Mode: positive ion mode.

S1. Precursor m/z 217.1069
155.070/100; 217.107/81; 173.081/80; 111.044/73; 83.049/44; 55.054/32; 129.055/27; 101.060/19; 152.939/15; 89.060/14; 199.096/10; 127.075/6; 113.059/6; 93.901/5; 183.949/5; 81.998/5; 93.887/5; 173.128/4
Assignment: Losses from the precursor: H2O to 199.096, C6H10O5 to 55.054. Fragments: 173.081 C8H13O4+, 155.070 C8H11O3+, 111.044 C6H7O2+, 83.049 C5H7O+. Tentatively Lactone G (AA-DEG), O=C1CCCCC(=O)OCCOCCO1 (C10H16O5, [M+H]+). Retention time: 4.5 min.
Structure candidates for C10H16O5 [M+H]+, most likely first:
Lactone G (AA-DEG), O=C1CCCCC(=O)OCCOCCO1 61%
not listed 39%

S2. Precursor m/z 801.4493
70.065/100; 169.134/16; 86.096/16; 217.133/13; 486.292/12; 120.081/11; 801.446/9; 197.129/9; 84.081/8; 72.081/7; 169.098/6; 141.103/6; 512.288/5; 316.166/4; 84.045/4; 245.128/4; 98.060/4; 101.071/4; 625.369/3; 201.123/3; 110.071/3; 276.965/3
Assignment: Assigned ions: 169.134 C9H17N2O+, 70.065 C4H8N+. Ion C39H61N8O10+, likely [M+H]+ of C39H60N8O10; structure open. Retention time: 4.5 min.

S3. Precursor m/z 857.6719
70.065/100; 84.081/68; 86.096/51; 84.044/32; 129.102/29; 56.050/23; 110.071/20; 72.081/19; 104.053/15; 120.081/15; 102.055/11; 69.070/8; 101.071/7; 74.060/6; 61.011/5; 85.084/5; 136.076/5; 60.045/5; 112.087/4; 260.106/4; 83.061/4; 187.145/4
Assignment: Fragments with one fitting formula: 129.102 C6H13N2O+, 86.096 C5H12N+, 84.081 C5H10N+, 84.044 C4H6NO+, 70.065 C4H8N+. Often a marker: 86.096 (leucine or isoleucine immonium), 84.081 (lysine or pipecolate immonium), 84.044 (glutamate or glutamine fragment); isomers are possible. Retention time: 4.6 min.

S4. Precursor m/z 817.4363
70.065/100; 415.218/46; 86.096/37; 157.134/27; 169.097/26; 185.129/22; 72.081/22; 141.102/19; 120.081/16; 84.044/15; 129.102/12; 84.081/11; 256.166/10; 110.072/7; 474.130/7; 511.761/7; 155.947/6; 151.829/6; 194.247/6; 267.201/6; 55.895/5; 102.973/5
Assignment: Fragments with one fitting formula: 169.097 C8H13N2O2+, 157.134 C8H17N2O+, 86.096 C5H12N+, 72.081 C4H10N+, 70.065 C4H8N+. Often a marker: 86.096 (leucine or isoleucine immonium), 70.065 (proline immonium); isomers are possible. Retention time: 4.6 min.

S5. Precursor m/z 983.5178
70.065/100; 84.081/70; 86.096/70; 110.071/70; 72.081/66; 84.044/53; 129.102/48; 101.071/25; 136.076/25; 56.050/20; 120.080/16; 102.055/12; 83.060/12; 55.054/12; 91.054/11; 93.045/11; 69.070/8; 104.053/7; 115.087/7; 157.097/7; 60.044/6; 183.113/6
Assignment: Fragments with one fitting formula: 110.071 C5H8N3+, 86.096 C5H12N+, 84.081 C5H10N+, 72.081 C4H10N+, 70.065 C4H8N+. Often a marker: 110.071 (histidine immonium), 86.096 (leucine or isoleucine immonium), 84.081 (lysine or pipecolate immonium); isomers are possible. Retention time: 4.6 min.

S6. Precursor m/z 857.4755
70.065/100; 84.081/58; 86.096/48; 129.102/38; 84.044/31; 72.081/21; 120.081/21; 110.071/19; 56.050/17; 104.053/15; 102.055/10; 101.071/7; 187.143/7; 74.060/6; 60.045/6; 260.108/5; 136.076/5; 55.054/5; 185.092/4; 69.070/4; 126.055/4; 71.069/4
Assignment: Fragments with one fitting formula: 129.102 C6H13N2O+, 86.096 C5H12N+, 84.081 C5H10N+, 84.044 C4H6NO+, 70.065 C4H8N+. Often a marker: 86.096 (leucine or isoleucine immonium), 84.081 (lysine or pipecolate immonium), 84.044 (glutamate or glutamine fragment); isomers are possible. Retention time: 4.6 min.

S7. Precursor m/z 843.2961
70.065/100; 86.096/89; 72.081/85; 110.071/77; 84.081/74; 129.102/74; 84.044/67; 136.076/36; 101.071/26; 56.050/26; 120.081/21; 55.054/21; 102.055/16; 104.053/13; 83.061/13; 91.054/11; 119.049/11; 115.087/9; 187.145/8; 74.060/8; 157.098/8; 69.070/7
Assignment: Fragments with one fitting formula: 110.071 C5H8N3+, 86.096 C5H12N+, 84.081 C5H10N+, 72.081 C4H10N+, 70.065 C4H8N+. Often a marker: 110.071 (histidine immonium), 86.096 (leucine or isoleucine immonium), 84.081 (lysine or pipecolate immonium); isomers are possible. Retention time: 4.6 min.

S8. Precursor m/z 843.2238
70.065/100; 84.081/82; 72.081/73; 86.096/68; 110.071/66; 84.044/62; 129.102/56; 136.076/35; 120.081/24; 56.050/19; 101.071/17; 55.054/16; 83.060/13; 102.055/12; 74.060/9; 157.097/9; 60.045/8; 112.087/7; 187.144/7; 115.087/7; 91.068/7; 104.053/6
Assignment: Fragments with one fitting formula: 110.071 C5H8N3+, 86.096 C5H12N+, 84.081 C5H10N+, 72.081 C4H10N+, 70.065 C4H8N+. Often a marker: 110.071 (histidine immonium), 86.096 (leucine or isoleucine immonium), 84.081 (lysine or pipecolate immonium); isomers are possible. Retention time: 4.6 min.

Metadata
Organism or sample type: Mus musculus
Mass spectrometer: Q Exactive
Study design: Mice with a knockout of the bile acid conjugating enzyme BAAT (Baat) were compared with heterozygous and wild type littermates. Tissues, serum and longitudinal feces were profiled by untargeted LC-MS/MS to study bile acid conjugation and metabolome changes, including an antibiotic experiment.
Extract: 70% methanol
Material: feces
Genotype: Baat knockout
Study: BAAT knockout mouse metabolome
Keywords: Mouse, bile acid, BAAT
